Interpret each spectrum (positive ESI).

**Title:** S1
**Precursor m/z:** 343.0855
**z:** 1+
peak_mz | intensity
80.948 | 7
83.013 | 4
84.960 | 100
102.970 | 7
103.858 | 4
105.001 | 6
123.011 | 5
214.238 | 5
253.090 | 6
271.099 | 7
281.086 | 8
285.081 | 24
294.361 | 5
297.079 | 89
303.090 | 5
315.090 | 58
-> Probably not a sample metabolite as such: calcium adduct ion, CaC17H19O5+. Estimated probability 0.76. RT 239 s.

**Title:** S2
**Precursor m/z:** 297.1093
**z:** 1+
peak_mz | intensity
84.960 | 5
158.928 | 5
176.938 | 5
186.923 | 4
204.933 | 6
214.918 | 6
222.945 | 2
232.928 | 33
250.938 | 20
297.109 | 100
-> The ion is C16H18NaO4+. Another ion of the same compound would help confirm this. RT 231 s.

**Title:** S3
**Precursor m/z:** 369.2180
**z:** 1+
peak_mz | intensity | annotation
109.076 | 13 | C6H9N2+
110.084 | 100 | 
369.218 | 16 | C22H29N2O3+ (precursor)
-> C22H29N2O3+; most likely C22H28N2O3 as [M+H]+. No structure assigned. Estimated probability 0.71. RT 178 s.
Candidates for C22H28N2O3 [M+H]+, with the chance of each: 28% 4-methyl-7-[8-(4-methylimidazol-1-yl)octoxy]chromen-2-one, Cc1cn(CCCCCCCCOc2ccc3c(C)cc(=O)oc3c2)cn1 | 72% other

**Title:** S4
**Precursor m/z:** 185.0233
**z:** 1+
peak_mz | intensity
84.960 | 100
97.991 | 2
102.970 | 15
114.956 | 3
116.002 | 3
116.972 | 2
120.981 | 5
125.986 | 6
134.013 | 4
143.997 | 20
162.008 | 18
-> Probably not a sample metabolite as such: calcium adduct ion, CaC5H9N2O3+. Estimated probability 0.93. RT 239 s.

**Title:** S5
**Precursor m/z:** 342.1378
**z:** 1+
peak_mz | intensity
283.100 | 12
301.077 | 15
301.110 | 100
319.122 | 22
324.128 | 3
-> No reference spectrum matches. Candidate ion formulas, none certain: C16H24NO5S+ (score 0.64, explains 53%). Assuming C16H24NO5S+: fragment formulas: 301.110 C14H21O5S+, 283.100 C14H19O4S+. RT 248 s.

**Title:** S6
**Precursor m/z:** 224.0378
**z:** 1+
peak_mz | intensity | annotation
86.990 | 5 | C3H3OS+ (C7H7NO2 lost)
90.948 | 3 | 
105.001 | 4 | C3H5O2S+ (C7H5NO lost)
113.964 | 24 | C3NO2S+ (C7H10O lost)
120.044 | 74 | C7H6NO+ (C3H4O2S lost)
131.974 | 7 | C3H2NO3S+ (C7H8 lost)
141.959 | 29 | C4NO3S+ (C6H10 lost)
148.977 | 2 | 
155.975 | 6 | 
159.969 | 23 | 
177.956 | 4 | 
178.032 | 43 | C9H8NOS+ (CH2O2 lost)
200.973 | 6 | 
224.038 | 100 | C10H10NO3S+ (precursor)
-> [M+H]+ of C10H9NO3S; best candidate, uncertain: Dihydroaeruginoic acid, O=C(O)C1CSC(c2ccccc2O)=N1. Likely class: Carboxylic acids and derivatives. Estimated probability 0.66. RT 200 s.
Candidates for C10H9NO3S [M+H]+, with the chance of each: 66% Dihydroaeruginoic acid, O=C(O)C1CSC(c2ccccc2O)=N1 | 4% O=C(O)C1CSC(c2ccc(O)cc2)=N1 | 4% O=C(O)C1CN=C(c2cccc(O)c2)S1 | 3% O=C(O)C1CN=C(c2ccccc2O)S1 | 23% other

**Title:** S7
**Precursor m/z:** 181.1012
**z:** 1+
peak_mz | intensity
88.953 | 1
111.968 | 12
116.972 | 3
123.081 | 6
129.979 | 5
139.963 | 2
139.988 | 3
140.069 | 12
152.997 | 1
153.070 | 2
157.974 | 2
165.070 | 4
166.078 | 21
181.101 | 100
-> Best ion formula, uncertain: C14H13+. RT 213 s.

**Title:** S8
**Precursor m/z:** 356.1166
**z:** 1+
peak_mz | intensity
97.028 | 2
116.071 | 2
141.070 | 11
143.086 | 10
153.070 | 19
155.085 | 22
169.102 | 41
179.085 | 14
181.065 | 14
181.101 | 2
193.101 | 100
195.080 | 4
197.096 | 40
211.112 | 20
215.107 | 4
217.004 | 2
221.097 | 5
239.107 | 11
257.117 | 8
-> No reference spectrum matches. Candidate ion formulas, none certain: C16H22NO6S+ (score 0.60, explains 92%); C19H19ClN3O2+ (score 0.15, explains 100%). Assuming C16H22NO6S+: fragments: 257.117 C16H17O3+, 215.107 C14H15O2+, 211.112 C15H15O+, 197.096 C14H13O+, 193.101 C15H13+, 181.065 C13H9O+, 179.085 C14H11+, 169.102 C13H13+, 155.085 C12H11+, 153.070 C12H9+, 143.086 C11H11+, 141.070 C11H9+. RT 154 s.

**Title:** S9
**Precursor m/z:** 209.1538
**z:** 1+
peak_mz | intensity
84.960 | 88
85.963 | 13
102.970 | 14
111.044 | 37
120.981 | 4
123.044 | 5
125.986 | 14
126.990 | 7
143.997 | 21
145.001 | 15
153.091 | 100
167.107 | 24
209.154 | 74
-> C13H21O2+; most likely C13H20O2 as [M+H]+. No structure assigned. RT 275 s.

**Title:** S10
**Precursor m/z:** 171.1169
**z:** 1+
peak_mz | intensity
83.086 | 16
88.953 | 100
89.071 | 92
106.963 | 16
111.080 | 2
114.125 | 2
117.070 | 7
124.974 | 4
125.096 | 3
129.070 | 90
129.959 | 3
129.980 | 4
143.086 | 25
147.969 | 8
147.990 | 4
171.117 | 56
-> The ion is C13H15+. Possibly formed in the source. RT 252 s.

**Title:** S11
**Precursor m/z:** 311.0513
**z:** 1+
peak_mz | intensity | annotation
112.021 | 9 | C5H6NS+ (C8H9NO3S lost)
114.037 | 5 | C5H8NS+ (C8H7NO3S lost)
130.032 | 2 | 
154.032 | 4 | 
158.027 | 25 | C6H8NO2S+ (C7H7NOS lost)
173.071 | 6 | C10H9N2O+ (C3H6O2S2 lost)
190.032 | 100 | C10H8NOS+ (C3H7NO2S lost)
192.015 | 4 | 
277.064 | 4 | C13H13N2O3S+ (H2S lost)
311.052 | 56 | C13H15N2O3S2+ (precursor)
-> [M+H]+ of C13H14N2O3S2, probably O=C(O)C1CSC(C2CSC(c3ccccc3O)=N2)N1. Estimated probability 0.76. RT 210 s.
Candidates for C13H14N2O3S2 [M+H]+, with the chance of each: 76% O=C(O)C1CSC(C2CSC(c3ccccc3O)=N2)N1 | 24% other

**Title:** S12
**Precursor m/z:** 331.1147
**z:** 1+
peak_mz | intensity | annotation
106.895 | 1 | 
115.054 | 2 | 
116.071 | 3 | 
119.881 | 1 | 
131.086 | 2 | C10H11+
133.065 | 12 | C9H9O+ (C7H11NaO5 lost)
137.021 | 18 | C5H6NaO3+ (C11H14O3 lost)
139.037 | 4 | C5H8NaO3+ (C11H12O3 lost)
159.081 | 30 | C11H11O+ (C5H9NaO5 lost)
199.072 | 15 | C11H12NaO2+ (C5H8O4 lost)
269.078 | 16 | C14H14NaO4+ (C2H6O2 lost)
295.094 | 37 | 
313.104 | 44 | C16H18NaO5+ (H2O lost)
316.875 | 2 | 
331.115 | 100 | C16H20NaO6+ (precursor)
-> C16H20NaO6+; most likely C16H20O6 as [M+Na]+. No structure assigned. Estimated probability 0.73. RT 144 s.

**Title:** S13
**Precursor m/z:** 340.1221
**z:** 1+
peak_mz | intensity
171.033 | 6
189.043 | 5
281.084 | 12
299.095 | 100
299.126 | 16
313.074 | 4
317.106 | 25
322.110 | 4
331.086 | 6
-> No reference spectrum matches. Candidate ion formulas, none certain: C16H22NO5S+ (score 0.09, explains 54%). RT 243 s.

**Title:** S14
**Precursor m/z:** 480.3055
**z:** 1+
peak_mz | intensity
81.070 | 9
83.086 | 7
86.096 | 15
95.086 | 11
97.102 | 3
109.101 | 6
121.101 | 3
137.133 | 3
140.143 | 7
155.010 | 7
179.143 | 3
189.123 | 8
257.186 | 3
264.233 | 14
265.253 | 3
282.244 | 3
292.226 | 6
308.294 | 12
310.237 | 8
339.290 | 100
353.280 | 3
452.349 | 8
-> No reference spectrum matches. Candidate ion formulas, none certain: C25H42N3O6+ (score 0.11, explains 91%). By mass alone: 140.143 C9H18N+, 109.101 C8H13+, 95.086 C7H11+, 86.096 C5H12N+, 83.086 C6H11+, 81.070 C6H9+. Possible markers: 86.096 (leucine or isoleucine immonium). RT 310 s.

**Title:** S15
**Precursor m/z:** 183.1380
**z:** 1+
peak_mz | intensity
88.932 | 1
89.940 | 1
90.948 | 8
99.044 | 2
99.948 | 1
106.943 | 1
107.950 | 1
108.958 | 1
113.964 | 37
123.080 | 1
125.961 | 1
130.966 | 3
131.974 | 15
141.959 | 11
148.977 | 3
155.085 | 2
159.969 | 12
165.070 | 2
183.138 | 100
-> C11H19O2+; most likely C11H18O2 as [M+H]+. No structure assigned. RT 211 s.

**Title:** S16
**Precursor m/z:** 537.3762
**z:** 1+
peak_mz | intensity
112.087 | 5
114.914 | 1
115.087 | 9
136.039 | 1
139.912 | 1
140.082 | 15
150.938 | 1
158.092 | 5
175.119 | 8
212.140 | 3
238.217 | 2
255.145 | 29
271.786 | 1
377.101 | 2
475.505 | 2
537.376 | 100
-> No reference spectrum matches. Candidate ion formulas, none certain: C27H49N6O5+ (score 0.12, explains 77%). By mass alone: 158.092 C6H12N3O2+, 115.087 C5H11N2O+, 112.087 C5H10N3+. RT 267 s.

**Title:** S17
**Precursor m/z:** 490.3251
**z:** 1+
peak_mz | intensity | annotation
154.083 | 1 | C6H13NNaO2+
272.050 | 1 | 
306.204 | 10 | 
373.284 | 10 | 
419.288 | 18 | C22H40N2NaO4+ (C3H5NO lost)
490.325 | 100 | C25H45N3NaO5+ (precursor)
-> C25H45N3NaO5+; most likely C25H45N3O5 as [M+Na]+. No structure assigned. Estimated probability 0.78. RT 307 s.

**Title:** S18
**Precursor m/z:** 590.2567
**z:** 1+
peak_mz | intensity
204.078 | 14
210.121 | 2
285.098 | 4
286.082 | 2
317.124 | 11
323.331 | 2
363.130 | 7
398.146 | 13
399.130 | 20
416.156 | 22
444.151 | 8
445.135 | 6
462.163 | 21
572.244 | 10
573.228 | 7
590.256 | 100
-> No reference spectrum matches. Candidate ion formulas, none certain: C28H41NNaO11+ (score 0.70, explains 94%). If right, neutral C28H41NO11, [M+Na]+. Assuming C28H41NNaO11+: fragment formulas: 573.228 C28H38NaO11+, 572.244 C28H39NNaO10+, 444.151 C19H26NO11+, 416.156 C18H26NO10+, 399.130 C18H23O10+, 398.146 C18H24NO9+, 363.130 C15H23O10+, 317.124 C14H21O8+, 285.098 C13H17O7+, 204.078 C13H11NNa+. Losses from the precursor: NH3 to 573.228, H2O to 572.244. RT 157 s.

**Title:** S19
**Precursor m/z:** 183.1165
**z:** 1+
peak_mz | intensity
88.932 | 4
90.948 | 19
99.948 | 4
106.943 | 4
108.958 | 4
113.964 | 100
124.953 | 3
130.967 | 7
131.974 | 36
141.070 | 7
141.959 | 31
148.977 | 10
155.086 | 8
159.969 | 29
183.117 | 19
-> The ion is C14H15+. Possibly formed in the source. Much of the strong signal is not assigned to this ion. RT 244 s.

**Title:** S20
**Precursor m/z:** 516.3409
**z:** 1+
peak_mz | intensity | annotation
118.087 | 1 | 
154.084 | 3 | C6H13NNaO2+
198.240 | 1 | 
262.830 | 1 | 
332.219 | 12 | 
337.738 | 1 | 
395.145 | 1 | 
399.299 | 10 | 
445.303 | 20 | C24H42N2NaO4+ (C3H5NO lost)
475.887 | 1 | 
476.207 | 1 | 
500.399 | 1 | 
516.341 | 100 | C27H47N3NaO5+ (precursor)
-> C27H47N3NaO5+; most likely C27H47N3O5 as [M+Na]+. No structure assigned. Estimated probability 0.78. RT 315 s.

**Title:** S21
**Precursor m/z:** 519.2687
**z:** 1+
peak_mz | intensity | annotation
176.993 | 6 | C3H7NaO5P+
195.003 | 100 | C3H9NaO6P+
325.274 | 31 | C20H37O3+ (C3H8NaO6P lost)
519.270 | 14 | C23H45NaO9P+ (precursor)
-> A weak lead: LPG 17:1, C23H45O9P, [M+Na]+. Estimated probability 0.57. RT 304 s.

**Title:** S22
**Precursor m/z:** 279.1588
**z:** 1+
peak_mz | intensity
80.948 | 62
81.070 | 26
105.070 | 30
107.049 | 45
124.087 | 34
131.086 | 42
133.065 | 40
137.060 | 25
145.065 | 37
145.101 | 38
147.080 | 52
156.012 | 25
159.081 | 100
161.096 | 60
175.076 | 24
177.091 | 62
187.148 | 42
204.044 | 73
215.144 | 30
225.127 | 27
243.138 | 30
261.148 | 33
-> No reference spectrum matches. No formula scored well. Losses from the precursor: H2O to 261.148, 2 H2O to 243.138, 3 H2O to 225.127, CH2O2 + H2O to 215.144. By mass alone: 145.101 C11H13+, 131.086 C10H11+, 124.087 C6H10N3+, 107.049 C7H7O+, 105.070 C8H9+, 81.070 C6H9+. RT 164 s.

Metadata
Species: Pseudomonas chlororaphis
Mass spectrometer: Q Exactive
Preparation in this study: Agar sections of colonies extracted; UHPLC C18 (Kinetex 50x2 mm) with water/acetonitrile formic acid gradient; Q Exactive positive mode DDA MS/MS.
Medium: King's B agar
Strain: PCL1606
Treatment: monoculture
Time: 48 h
Study: PCL1606-amyloliquefaciens defin
